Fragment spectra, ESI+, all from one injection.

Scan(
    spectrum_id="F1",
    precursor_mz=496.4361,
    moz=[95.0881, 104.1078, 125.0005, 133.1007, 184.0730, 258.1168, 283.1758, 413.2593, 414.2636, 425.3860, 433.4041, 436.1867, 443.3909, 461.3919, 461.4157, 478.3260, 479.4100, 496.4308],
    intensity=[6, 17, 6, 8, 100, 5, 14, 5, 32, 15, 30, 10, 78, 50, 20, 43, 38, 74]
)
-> Neutral losses: NH3 to 479.4100. Low-mass fragments fit 133.1007 C10H13+, 104.1078 C5H14NO+. Commonly read as 104.1078 (choline), though other structures fit. It comes off at 3.2 min.

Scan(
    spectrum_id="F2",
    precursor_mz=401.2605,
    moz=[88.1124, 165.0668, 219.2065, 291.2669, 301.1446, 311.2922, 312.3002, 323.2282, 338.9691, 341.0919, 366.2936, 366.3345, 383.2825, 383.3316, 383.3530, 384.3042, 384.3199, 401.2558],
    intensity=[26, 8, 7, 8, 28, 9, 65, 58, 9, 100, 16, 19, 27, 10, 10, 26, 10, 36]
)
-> Low-mass fragments fit 88.1124 C5H14N+. It comes off at 3.3 min.

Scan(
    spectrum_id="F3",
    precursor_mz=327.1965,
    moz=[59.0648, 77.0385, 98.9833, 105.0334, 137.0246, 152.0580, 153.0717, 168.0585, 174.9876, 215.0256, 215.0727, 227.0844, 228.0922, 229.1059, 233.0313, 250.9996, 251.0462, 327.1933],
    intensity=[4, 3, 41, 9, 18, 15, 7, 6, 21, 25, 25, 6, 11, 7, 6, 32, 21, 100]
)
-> Reads as calcium adduct ion (CaC15H31N2O3+). It comes off at 3.4 min.

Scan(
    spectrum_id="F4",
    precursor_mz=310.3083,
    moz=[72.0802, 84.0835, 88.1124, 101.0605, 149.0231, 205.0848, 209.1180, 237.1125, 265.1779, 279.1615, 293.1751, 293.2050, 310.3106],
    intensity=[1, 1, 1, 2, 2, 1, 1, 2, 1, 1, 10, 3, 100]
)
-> Low-mass fragments fit 101.0605 C5H9O2+, 88.1124 C5H14N+, 72.0802 C4H10N+. It comes off at 3.9 min.

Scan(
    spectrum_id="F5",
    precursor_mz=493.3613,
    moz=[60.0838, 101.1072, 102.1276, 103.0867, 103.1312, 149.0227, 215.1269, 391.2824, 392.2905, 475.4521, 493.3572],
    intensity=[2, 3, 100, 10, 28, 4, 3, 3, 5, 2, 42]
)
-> Low-mass fragments fit 103.0867 C4H11N2O+, 102.1276 C6H16N+. Ranked ion formulas (unconfirmed): C28H49N2O5+ 0.08. It comes off at 4.1 min.

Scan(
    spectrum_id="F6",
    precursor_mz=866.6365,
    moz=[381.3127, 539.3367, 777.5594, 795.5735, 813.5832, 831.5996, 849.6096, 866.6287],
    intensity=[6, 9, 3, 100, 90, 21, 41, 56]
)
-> Neutral losses: NH3 to 849.6096, H2O + NH3 to 831.5996. It comes off at 4.4 min.

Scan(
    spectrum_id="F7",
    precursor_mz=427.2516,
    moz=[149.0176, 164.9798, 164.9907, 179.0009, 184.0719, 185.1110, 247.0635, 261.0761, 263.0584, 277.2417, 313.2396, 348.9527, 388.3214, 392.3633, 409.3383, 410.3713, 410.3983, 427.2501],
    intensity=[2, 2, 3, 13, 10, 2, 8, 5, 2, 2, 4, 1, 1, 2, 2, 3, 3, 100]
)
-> Unassigned. It comes off at 4.6 min.

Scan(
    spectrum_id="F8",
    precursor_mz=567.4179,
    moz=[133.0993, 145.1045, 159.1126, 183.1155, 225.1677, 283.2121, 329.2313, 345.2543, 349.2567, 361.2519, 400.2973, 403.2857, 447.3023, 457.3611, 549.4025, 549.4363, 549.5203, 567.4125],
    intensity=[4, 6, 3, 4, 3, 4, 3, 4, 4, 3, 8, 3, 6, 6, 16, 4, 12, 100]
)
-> Unknown. It comes off at 4.6 min.

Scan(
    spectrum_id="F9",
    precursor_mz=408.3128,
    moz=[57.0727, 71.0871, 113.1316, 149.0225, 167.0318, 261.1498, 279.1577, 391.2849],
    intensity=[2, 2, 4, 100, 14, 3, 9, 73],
    ion=["", "", "", "C8H5O3+", "", "", "C16H23O4+ (C8H19N lost)", "C24H39O4+ (NH3 lost)"]
)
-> Ion C24H42NO4+, likely [M+NH4]+ of C24H38O4; structure open. Likely class: Benzene and substituted derivatives. It comes off at 5.1 min.
Possible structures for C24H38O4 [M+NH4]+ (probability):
  Bis(2-ethylhexyl) terephthalate, CCCCC(CC)COC(=O)c1ccc(C(=O)OCC(CC)CCCC)cc1 (0.30)
  bis(2-ethylhexyl) benzene-1,3-dicarboxylate, CCCCC(CC)COC(=O)c1cccc(C(=O)OCC(CC)CCCC)c1 (0.09)
  dioctyl benzene-1,4-dicarboxylate, CCCCCCCCOC(=O)c1ccc(C(=O)OCCCCCCCC)cc1 (0.06)
  bis(6-methylheptyl) benzene-1,3-dicarboxylate, CC(C)CCCCCOC(=O)c1cccc(C(=O)OCCCCCC(C)C)c1 (0.04)
  dioctyl benzene-1,3-dicarboxylate, CCCCCCCCOC(=O)c1cccc(C(=O)OCCCCCCCC)c1 (0.04)
  something else (0.47)

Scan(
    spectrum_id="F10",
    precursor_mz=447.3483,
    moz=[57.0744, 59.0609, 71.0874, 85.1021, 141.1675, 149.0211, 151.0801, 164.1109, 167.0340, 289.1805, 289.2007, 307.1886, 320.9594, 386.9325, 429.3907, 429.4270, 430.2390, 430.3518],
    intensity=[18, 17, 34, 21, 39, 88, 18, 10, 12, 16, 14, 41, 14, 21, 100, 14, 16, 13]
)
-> Low-mass fragments fit 59.0609 C2H7N2+. It comes off at 5.1 min.

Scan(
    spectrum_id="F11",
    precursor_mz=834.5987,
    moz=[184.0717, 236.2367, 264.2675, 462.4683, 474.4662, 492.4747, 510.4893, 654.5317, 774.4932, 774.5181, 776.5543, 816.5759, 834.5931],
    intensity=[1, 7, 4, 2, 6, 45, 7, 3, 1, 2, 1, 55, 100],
    ion=["", "C16H30N+", "C18H34N+", "", "C32H60NO+", "C32H62NO2+", "C32H64NO3+", "C38H72NO7+ (C6H12O6 lost)", "", "", "", "", "C44H84NO13+ precursor"]
)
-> The ion is C44H84NO13+. Likely class: Sphingolipids. It comes off at 5.2 min.

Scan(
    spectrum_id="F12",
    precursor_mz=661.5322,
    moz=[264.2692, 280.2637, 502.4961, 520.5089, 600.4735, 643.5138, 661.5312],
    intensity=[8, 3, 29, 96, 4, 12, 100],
    ion=["C18H34N+", "", "C34H64NO+ (C2H10NO5P lost)", "C34H66NO2+ (C2H8NO4P lost)", "C34H67NO5P+ (C2H7NO lost)", "C36H72N2O5P+ (H2O lost)", "C36H74N2O6P+ precursor"]
)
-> Likely the lipid PE-Cer 34:1;O2 (C36H73N2O6P, [M+H]+). It comes off at 6.0 min.

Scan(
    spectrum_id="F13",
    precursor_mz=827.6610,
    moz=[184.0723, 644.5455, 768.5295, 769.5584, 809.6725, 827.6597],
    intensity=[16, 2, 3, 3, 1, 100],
    ion=["C5H15NO4P+", "", "", "", "", "C47H92N2O7P+ precursor"]
)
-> Best ion formula, uncertain: C47H92N2O7P+. It comes off at 6.1 min.

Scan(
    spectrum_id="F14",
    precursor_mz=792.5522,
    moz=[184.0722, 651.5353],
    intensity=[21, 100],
    ion=["C5H15NO4P+", "C43H71O4+ (C2H8NO4P lost)"]
)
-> Best ion formula, uncertain: C45H79NO8P+. Likely class: Glycerophospholipids. It comes off at 7.0 min.

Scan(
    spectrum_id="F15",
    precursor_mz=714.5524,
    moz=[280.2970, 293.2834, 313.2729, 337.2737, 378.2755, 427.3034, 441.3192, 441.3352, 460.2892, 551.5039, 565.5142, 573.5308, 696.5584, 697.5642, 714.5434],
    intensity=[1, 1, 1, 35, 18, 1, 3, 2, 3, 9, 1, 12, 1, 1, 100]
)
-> Ranked ion formulas (unconfirmed): C40H76NO9+ 0.52. The first would be C40H75NO9 as [M+H]+. Under C40H76NO9+: peaks explained: 551.5039 C35H67O4+, 460.2892 C23H42NO8+, 441.3192 C25H45O6+, 337.2737 C21H37O3+, 293.2834 C20H37O+. It comes off at 7.0 min.

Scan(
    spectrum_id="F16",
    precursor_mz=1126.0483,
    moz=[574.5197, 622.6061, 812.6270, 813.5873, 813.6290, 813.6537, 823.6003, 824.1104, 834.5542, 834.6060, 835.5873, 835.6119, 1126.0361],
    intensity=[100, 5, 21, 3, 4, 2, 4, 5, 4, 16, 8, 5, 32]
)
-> Best ion formula, uncertain: C70H138N2NaO6+. Another ion of the same compound would help confirm this. Much of the strong signal is not assigned to this ion. It comes off at 7.2 min.

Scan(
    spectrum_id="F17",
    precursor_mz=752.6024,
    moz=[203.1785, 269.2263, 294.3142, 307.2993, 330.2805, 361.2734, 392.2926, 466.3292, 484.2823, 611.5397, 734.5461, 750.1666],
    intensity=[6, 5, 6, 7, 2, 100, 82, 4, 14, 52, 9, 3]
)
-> Ranked ion formulas (unconfirmed): C44H82NO8+ 0.83. The first would be C44H81NO8 as [M+H]+. Under C44H82NO8+: peaks explained: 611.5397 C41H71O3+, 392.2926 C27H38NO+, 361.2734 C23H37O3+, 307.2993 C21H39O+, 294.3142 C20H40N+, 269.2263 C20H29+, 203.1785 C15H23+. It comes off at 7.3 min.

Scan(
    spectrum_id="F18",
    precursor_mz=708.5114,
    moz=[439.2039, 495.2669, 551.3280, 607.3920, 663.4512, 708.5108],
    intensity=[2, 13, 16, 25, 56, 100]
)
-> Neutral losses: C2H7N to 663.4512. Ranked ion formulas (unconfirmed): C44H71NO4P+ 0.11. It comes off at 7.6 min.

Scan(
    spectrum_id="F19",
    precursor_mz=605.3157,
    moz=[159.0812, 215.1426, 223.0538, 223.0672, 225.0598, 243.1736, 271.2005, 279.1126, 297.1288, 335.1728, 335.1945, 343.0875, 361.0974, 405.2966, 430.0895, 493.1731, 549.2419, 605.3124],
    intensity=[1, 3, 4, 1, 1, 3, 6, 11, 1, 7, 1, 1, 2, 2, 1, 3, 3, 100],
    ion=["C11H11O+", "C15H19O+", "", "", "", "C17H23O+", "", "", "C22H17O+", "C12H33O6P2+", "", "C15H21O5P2+", "C15H23O6P2+", "", "", "", "", "C33H51O6P2+ precursor"]
)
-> Likely Bis (2,4-di-tert-butylphenyl) pentaerythritol diphosphite, CC(C)(C)c1ccc(OP2OCC3(CO2)COP(Oc2ccc(C(C)(C)C)cc2C(C)(C)C)OC3)c(C(C)(C)C)c1 (C33H50O6P2, [M+H]+). Likely class: Benzene and substituted derivatives. It comes off at 7.7 min.
Possible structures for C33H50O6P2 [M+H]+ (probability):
  Bis (2,4-di-tert-butylphenyl) pentaerythritol diphosphite, CC(C)(C)c1ccc(OP2OCC3(CO2)COP(Oc2ccc(C(C)(C)C)cc2C(C)(C)C)OC3)c(C(C)(C)C)c1 (0.71)
  something else (0.29)

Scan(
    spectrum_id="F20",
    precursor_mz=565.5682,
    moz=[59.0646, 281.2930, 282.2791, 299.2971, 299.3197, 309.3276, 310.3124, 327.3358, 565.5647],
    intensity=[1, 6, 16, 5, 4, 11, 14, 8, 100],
    ion=["", "", "C18H36NO+", "", "", "C20H41N2+", "", "C20H43N2O+", "C36H73N2O2+ precursor"]
)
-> Likely N-[2-(hexadecanoylamino)ethyl]octadecanamide, CCCCCCCCCCCCCCCCCC(=O)NCCNC(=O)CCCCCCCCCCCCCCC or a close isomer (C36H72N2O2, [M+H]+). It comes off at 7.8 min.
Possible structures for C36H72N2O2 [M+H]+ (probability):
  N-[2-(hexadecanoylamino)ethyl]octadecanamide, CCCCCCCCCCCCCCCCCC(=O)NCCNC(=O)CCCCCCCCCCCCCCC (0.71)
  something else (0.29)

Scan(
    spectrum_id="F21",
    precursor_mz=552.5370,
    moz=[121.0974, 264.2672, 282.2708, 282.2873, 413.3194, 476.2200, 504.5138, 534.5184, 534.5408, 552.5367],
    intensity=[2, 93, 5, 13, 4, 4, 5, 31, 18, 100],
    ion=["", "C18H34N+", "", "", "", "", "C34H66NO+ (CH4O2 lost)", "", "", "C35H70NO3+ precursor"]
)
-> Likely the lipid Cer 35:1;O2 (C35H69NO3, [M+H]+). It comes off at 7.8 min.

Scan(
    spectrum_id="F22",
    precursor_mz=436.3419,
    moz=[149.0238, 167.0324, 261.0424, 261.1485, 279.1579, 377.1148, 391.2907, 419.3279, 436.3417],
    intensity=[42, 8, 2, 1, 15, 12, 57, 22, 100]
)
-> The ion is C26H46NO4+. This scan alone may not settle the call. It comes off at 8.0 min.

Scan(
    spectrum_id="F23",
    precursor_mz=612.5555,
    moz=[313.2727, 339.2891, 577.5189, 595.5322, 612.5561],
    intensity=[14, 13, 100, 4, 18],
    ion=["C19H37O3+", "C21H39O3+", "C37H69O4+ (H2O + NH3 lost)", "", "C37H74NO5+ precursor"]
)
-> Ion C37H74NO5+, likely [M+NH4]+ of C37H70O5; structure open. Likely class: Glycerolipids. It comes off at 8.1 min.

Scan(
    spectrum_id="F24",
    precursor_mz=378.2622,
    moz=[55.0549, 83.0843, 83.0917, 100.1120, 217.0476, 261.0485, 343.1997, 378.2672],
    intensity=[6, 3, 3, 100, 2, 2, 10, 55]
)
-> Low-mass fragments fit 100.1120 C6H14N+, 55.0549 C4H7+. Ranked ion formulas (unconfirmed): C22H36NO4+ 0.34. It comes off at 8.1 min.

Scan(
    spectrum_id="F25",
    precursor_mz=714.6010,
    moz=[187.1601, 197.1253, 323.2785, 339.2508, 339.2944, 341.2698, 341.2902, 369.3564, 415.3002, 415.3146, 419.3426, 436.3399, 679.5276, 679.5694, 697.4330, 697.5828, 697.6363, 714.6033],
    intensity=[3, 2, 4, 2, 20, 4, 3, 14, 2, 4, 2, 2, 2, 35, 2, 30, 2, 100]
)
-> Best ion formula, uncertain: C43H81NNaO5+. Another ion of the same compound would help confirm this. It comes off at 8.2 min.

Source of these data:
Organism: Homo sapiens
Time: 1 month
Clinical group: fatty liver disease (NAFLD)
Material: serum
Method: positive mode QTOF
Treatment: subcutaneous leptin
Title: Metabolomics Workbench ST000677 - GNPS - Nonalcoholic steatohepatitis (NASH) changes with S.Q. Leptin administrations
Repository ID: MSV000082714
